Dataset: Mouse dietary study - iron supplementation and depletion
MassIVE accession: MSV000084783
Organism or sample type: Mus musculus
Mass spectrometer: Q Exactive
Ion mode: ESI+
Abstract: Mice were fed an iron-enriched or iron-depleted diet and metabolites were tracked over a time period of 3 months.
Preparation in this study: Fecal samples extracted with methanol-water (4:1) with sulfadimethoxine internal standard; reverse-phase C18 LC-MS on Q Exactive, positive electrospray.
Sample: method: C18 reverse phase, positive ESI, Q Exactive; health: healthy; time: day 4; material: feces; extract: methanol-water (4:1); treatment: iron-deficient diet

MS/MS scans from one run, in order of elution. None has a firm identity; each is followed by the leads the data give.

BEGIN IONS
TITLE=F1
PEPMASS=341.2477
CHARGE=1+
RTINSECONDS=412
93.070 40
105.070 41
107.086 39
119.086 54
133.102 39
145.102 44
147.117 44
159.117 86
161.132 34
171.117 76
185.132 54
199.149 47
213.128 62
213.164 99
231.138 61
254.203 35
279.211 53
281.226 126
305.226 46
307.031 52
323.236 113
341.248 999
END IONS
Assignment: Ion C23H33O2+, likely [M+H-2H2O]+ of C23H36O4; structure open. Likely class: Steroids and steroid derivatives.
Fragment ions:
- 341.248 = precursor
- 279.211 = C21H27+ (C2H6O2 lost)
- 254.203 = C19H26+•
- 231.138 = C15H19O2+
- 213.164 = C16H21+
- 213.128 = C15H17O+
- 199.149 = C15H19+
- 171.117 = C13H15+
- 161.132 = C12H17+
- 159.117 = C12H15+
- 147.117 = C11H15+
- 145.102 = C11H13+
- 133.102 = C10H13+
- 119.086 = C9H11+
- 107.086 = C8H11+
- 105.070 = C8H9+
- 93.070 = C7H9+
Possible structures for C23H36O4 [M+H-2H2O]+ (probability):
- CC(CC(=O)O)C1CCC2C3C=CC4CC(O)CCC4(C)C3CC(O)C12C 8%
- CC(CC(=O)O)C1C=CC2C3C(O)CC4CC(O)CCC4(C)C3CCC12C (in silico) 3%
- none of these 89%

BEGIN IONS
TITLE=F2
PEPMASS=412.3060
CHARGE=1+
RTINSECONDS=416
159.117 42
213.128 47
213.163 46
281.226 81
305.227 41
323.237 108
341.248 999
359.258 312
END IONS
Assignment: [M+NH4]+ of C23H38O5; best candidate, uncertain: Norcholic acid, CC(CC(=O)O)C1CCC2C3C(O)CC4CC(O)CCC4(C)C3CC(O)C12C. Likely class: Steroids and steroid derivatives.
Fragment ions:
- 359.258 = C23H35O3+ (2 H2O + NH3 lost)
- 341.248 = C23H33O2+ (H9NO3 lost)
- 323.237 = C23H31O+ (H11NO4 lost)
- 213.128 = C15H17O+
- 159.117 = C12H15+
Possible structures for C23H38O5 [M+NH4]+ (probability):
- Norcholic acid, CC(CC(=O)O)C1CCC2C3C(O)CC4CC(O)CCC4(C)C3CC(O)C12C 53%
- CC(CCC(=O)O)C1CCC2C1C(O)CC1C2C(O)CC2CC(O)CCC21C 8%
- CC(CCC(=O)O)C1CCC2C3C(O)CC4CC(O)CCC4C3CC(O)C12C 5%
- Noravicholic acid, CC(CC(=O)O)C1C(O)CC2C3C(O)CC4CC(O)CCC4(C)C3CCC21C 4%
- CC(CCC(=O)O)C1C(O)CC2C1CCC1C2C(O)CC2CC(O)CCC21C 4%
- none of these 26%

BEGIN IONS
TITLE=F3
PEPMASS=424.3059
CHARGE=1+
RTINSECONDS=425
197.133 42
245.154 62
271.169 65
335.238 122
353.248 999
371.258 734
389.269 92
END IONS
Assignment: [M+NH4]+ of C24H38O5; best candidate, uncertain: 7-Ketodeoxycholic acid, CC(CCC(=O)O)C1CCC2C3C(=O)CC4CC(O)CCC4(C)C3CC(O)C12C. Likely class: Steroids and steroid derivatives.
Fragment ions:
- 389.269 = C24H37O4+ (H2O + NH3 lost)
- 371.258 = C24H35O3+ (2 H2O + NH3 lost)
- 353.248 = C24H33O2+ (H9NO3 lost)
- 335.238 = C24H31O+ (H11NO4 lost)
- 197.133 = C15H17+
Possible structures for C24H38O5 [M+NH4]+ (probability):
- 7-Ketodeoxycholic acid, CC(CCC(=O)O)C1CCC2C3C(=O)CC4CC(O)CCC4(C)C3CC(O)C12C 63%
- none of these 37%

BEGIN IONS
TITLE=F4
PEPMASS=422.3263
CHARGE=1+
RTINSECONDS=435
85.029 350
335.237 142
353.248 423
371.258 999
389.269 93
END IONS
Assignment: Ion formula probably C25H44NO4+. Much of the strong signal is not assigned to this ion.

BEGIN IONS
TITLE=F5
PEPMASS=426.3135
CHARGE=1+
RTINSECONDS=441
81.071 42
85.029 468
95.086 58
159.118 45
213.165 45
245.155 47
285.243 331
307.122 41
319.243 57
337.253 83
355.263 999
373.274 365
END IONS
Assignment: Ranked ion formulas (unconfirmed): C24H45NO3P+ 0.10. By mass alone: 95.086 C7H11+, 85.029 C4H5O2+.

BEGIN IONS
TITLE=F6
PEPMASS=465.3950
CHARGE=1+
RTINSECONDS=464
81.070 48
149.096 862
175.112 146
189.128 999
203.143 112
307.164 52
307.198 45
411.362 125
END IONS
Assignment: Ion C29H53O4+, likely [M+H]+ of C29H52O4; structure open.
Fragment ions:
- 411.362 = C29H47O+ (3 H2O lost)
- 203.143 = C14H19O+
- 189.128 = C13H17O+
- 175.112 = C12H15O+
- 149.096 = C10H13O+
- 81.070 = C6H9+

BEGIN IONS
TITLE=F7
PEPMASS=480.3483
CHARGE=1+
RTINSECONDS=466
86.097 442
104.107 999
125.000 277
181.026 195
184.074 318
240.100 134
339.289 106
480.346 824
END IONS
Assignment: By mass alone: 104.107 C5H14NO+, 86.097 C5H12N+.

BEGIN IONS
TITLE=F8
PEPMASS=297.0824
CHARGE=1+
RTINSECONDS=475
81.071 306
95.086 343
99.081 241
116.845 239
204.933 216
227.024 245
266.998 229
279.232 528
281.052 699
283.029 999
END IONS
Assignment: Reads as metal adduct ion.

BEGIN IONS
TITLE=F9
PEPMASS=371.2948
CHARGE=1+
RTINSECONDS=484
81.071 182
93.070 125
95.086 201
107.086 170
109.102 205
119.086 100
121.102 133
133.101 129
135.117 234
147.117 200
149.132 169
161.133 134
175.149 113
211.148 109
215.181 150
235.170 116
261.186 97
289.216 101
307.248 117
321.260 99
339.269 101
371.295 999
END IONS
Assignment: Likely Methyl Deoxycholate, COC(=O)CCC(C)C1CCC2C3CCC4CC(O)CCC4(C)C3CC(O)C12C or a close isomer (C25H42O4, [M+H-2H2O]+). Likely class: Steroids and steroid derivatives.
Fragment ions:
- 371.295 = precursor
- 339.269 = C24H35O+ (CH4O lost)
- 321.260 = C24H33+ (CH6O2 lost)
- 289.216 = C19H29O2+ (C6H10 lost)
- 261.186 = C17H25O2+
- 235.170 = C15H23O2+
- 215.181 = C16H23+
- 211.148 = C16H19+
- 175.149 = C13H19+
- 161.133 = C12H17+
- 149.132 = C11H17+
- 147.117 = C11H15+
- 135.117 = C10H15+
- 133.101 = C10H13+
- 121.102 = C9H13+
- 119.086 = C9H11+
- 109.102 = C8H13+
- 107.086 = C8H11+
- 95.086 = C7H11+
- 93.070 = C7H9+
- 81.071 = C6H9+
Possible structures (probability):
- Methyl Deoxycholate, COC(=O)CCC(C)C1CCC2C3CCC4CC(O)CCC4(C)C3CC(O)C12C as [M+H-2H2O]+ 48%
- COC(=O)CCC(C)C1CCC2C3C(O)CC4CC(O)CCC4(C)C3CCC12C as [M+H-2H2O]+ 6%
- COC(=O)CCC(C)C1CCC2C3CCC4C=CCCC4(C)C3CC(O)C12C as [M+H-H2O]+ 5%
- COC(=O)CCC(C)C1CCC2C3CCC4CC(O)CCC4(C)C3C(O)CC12C as [M+H-2H2O]+ 5%
- CC(CCC(=O)O)C1(C)CCC2C3C(O)CC4CC(O)CCC4(C)C3CCC21C as [M+H-2H2O]+ 3%
- none of these 33%

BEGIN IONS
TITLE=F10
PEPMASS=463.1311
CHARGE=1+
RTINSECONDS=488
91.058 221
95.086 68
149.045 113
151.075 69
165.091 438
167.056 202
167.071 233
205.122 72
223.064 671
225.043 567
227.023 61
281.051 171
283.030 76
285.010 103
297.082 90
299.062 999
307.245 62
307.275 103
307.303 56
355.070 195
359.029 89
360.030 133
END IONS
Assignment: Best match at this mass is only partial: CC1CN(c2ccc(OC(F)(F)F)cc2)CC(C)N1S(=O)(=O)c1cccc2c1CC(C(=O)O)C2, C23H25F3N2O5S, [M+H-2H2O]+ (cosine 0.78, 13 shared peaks). By mass alone: 149.045 C5H9O5+, 95.086 C7H11+.

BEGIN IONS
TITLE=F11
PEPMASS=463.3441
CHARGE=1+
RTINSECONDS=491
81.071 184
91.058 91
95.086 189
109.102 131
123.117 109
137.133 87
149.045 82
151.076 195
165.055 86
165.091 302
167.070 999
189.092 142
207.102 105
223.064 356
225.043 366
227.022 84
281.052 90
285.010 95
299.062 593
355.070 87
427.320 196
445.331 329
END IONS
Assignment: Ion formula probably C28H47O5+. This scan alone may not settle the call.
Fragment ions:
- 207.102 = C12H15O3+
- 189.092 = C12H13O2+
- 167.070 = C9H11O3+
- 165.091 = C10H13O2+
- 165.055 = C9H9O3+
- 151.076 = C9H11O2+
- 149.045 = C5H9O5+
- 137.133 = C10H17+
- 123.117 = C9H15+
- 109.102 = C8H13+
- 95.086 = C7H11+
- 81.071 = C6H9+

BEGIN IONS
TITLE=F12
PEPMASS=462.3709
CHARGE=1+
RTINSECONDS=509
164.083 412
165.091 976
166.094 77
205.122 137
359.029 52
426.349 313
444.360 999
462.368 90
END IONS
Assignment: Ranked ion formulas (unconfirmed): C25H53NO4P+ 0.62; C27H48N3O3+ 0.35. If right, neutral C25H52NO4P, [M+H]+.

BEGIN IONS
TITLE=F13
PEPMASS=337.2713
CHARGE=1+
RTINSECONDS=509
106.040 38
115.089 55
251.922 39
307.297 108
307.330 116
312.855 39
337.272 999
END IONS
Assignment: The ion is C19H38NaO3+. This ion alone may not settle the call.

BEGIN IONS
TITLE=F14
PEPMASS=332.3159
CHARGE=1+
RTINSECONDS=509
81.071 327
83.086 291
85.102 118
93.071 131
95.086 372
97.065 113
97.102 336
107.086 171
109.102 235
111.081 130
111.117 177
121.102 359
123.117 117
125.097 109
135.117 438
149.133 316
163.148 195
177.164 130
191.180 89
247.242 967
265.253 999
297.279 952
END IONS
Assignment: Tentatively methyl 11-hydroxyoctadecanoate, CCCCCCCC(O)CCCCCCCCCC(=O)OC or a related isomer (C19H38O3, [M+NH4]+). Likely class: Fatty Acyls.
Fragment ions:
- 297.279 = C19H37O2+ (H2O + NH3 lost)
- 265.253 = C18H33O+ (CH9NO2 lost)
- 247.242 = C18H31+ (CH11NO3 lost)
- 177.164 = C13H21+
- 163.148 = C12H19+
- 149.133 = C11H17+
- 135.117 = C10H15+
- 125.097 = C8H13O+
- 123.117 = C9H15+
- 121.102 = C9H13+
- 111.117 = C8H15+
- 111.081 = C7H11O+
- 109.102 = C8H13+
- 107.086 = C8H11+
- 97.102 = C7H13+
- 97.065 = C6H9O+
- 95.086 = C7H11+
- 93.071 = C7H9+
- 85.102 = C6H13+
- 83.086 = C6H11+
- 81.071 = C6H9+
Possible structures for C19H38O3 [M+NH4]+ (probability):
- Methyl 12-hydroxyoctadecanoate, CCCCCCC(O)CCCCCCCCCCC(=O)OC 14%
- methyl 10-hydroxyoctadecanoate, CCCCCCCCC(O)CCCCCCCCC(=O)OC 10%
- methyl (9R)-9-hydroxyoctadecanoate, CCCCCCCCCC(O)CCCCCCCC(=O)OC 8%
- methyl 11-hydroxyoctadecanoate, CCCCCCCC(O)CCCCCCCCCC(=O)OC 7%
- methyl 13-hydroxyoctadecanoate, CCCCCC(O)CCCCCCCCCCCC(=O)OC 3%
- none of these 58%

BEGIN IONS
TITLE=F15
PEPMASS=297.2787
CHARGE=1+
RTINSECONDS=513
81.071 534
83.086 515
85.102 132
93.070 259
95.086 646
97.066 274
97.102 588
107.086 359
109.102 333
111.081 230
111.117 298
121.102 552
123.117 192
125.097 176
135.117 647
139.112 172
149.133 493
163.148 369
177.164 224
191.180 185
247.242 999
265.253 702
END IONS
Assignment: Ion C19H37O2+, likely [M+H]+ of C19H36O2; structure open. Likely class: Fatty Acyls.
Fragment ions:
- 247.242 = C18H31+ (CH6O2 lost)
- 163.148 = C12H19+
- 149.133 = C11H17+
- 139.112 = C9H15O+
- 135.117 = C10H15+
- 125.097 = C8H13O+
- 123.117 = C9H15+
- 121.102 = C9H13+
- 111.117 = C8H15+
- 111.081 = C7H11O+
- 109.102 = C8H13+
- 107.086 = C8H11+
- 97.102 = C7H13+
- 97.066 = C6H9O+
- 95.086 = C7H11+
- 93.070 = C7H9+
- 85.102 = C6H13+
- 83.086 = C6H11+
- 81.071 = C6H9+

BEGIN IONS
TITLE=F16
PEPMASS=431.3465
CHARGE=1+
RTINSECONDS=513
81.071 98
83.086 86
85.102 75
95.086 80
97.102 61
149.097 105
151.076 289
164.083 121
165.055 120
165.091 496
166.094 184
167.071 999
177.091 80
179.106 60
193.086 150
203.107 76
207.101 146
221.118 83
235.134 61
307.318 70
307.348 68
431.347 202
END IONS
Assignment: By mass alone: 149.097 C10H13O+, 97.102 C7H13+, 95.086 C7H11+, 85.102 C6H13+, 83.086 C6H11+, 81.071 C6H9+.

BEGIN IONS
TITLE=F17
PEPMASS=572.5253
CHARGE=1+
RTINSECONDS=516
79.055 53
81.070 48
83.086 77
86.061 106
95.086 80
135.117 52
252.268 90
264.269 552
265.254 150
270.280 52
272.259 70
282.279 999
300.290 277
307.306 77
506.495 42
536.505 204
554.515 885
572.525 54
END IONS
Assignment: Tentatively the lipid Cer 34:0;O4 (C34H69NO5, [M+H]+).
Fragment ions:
- 572.525 = precursor
- 554.515 = C34H68NO4+ (H2O lost)
- 536.505 = C34H66NO3+ (2 H2O lost)
- 506.495 = C33H64NO2+ (CH6O3 lost)
- 300.290 = C18H38NO2+
- 282.279 = C18H36NO+
- 272.259 = C16H34NO2+
- 270.280 = C17H36NO+
- 265.254 = C18H33O+
- 264.269 = C18H34N+
- 135.117 = C10H15+
- 95.086 = C7H11+
- 86.061 = C4H8NO+
- 83.086 = C6H11+
- 81.070 = C6H9+
- 79.055 = C6H7+

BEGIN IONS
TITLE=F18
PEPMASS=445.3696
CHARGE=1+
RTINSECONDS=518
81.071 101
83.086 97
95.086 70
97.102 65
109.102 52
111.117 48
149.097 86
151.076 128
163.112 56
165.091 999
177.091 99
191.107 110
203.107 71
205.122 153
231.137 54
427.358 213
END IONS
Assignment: Ion formula probably C29H49O3+. This scan alone may not settle the call.
Fragment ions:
- 427.358 = C29H47O2+ (H2O lost)
- 205.122 = C13H17O2+
- 203.107 = C13H15O2+
- 191.107 = C12H15O2+
- 177.091 = C11H13O2+
- 165.091 = C10H13O2+
- 163.112 = C11H15O+
- 151.076 = C9H11O2+
- 149.097 = C10H13O+
- 111.117 = C8H15+
- 109.102 = C8H13+
- 97.102 = C7H13+
- 95.086 = C7H11+
- 83.086 = C6H11+
- 81.071 = C6H9+
Possible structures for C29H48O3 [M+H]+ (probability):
- Cc1c(C)c2c(c(C)c1O)CC(=O)C(C)(CCCC(C)CCCC(C)CCCC(C)C)O2 7%
- Cc1c(C)c2c(c(C)c1O)CCC(C)(CCCC(C)CCCC(C)CCCC1(C)CO1)O2 (in silico) 5%
- none of these 88%

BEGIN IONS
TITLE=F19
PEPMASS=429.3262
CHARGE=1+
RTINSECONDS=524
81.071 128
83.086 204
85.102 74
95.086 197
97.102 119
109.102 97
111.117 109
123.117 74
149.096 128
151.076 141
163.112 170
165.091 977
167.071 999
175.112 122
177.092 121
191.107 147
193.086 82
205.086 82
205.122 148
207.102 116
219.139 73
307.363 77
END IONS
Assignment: By mass alone: 163.112 C11H15O+, 149.096 C10H13O+, 123.117 C9H15+, 111.117 C8H15+, 109.102 C8H13+, 97.102 C7H13+, 95.086 C7H11+, 85.102 C6H13+, 83.086 C6H11+, 81.071 C6H9+.

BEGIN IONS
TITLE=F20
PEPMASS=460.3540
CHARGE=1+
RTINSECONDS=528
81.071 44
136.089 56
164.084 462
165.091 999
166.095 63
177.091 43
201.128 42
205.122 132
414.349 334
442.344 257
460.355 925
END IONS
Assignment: Ranked ion formulas (unconfirmed): C27H46N3O3+ 0.87. If right, neutral C27H45N3O3, [M+H]+. If C27H46N3O3+: peaks explained: 442.344 C27H44N3O2+, 414.349 C26H44N3O+, 205.122 C13H17O2+, 201.128 C14H17O+, 177.091 C11H13O2+, 165.091 C10H13O2+, 81.071 C6H9+. Losses from the precursor: H2O to 442.344, CH2O2 to 414.349.

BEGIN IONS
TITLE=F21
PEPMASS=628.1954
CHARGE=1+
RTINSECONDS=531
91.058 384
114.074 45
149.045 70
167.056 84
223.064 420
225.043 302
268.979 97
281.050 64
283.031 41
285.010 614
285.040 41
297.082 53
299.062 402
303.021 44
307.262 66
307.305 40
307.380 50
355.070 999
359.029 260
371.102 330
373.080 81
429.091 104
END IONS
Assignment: Reads as siloxane background ion.
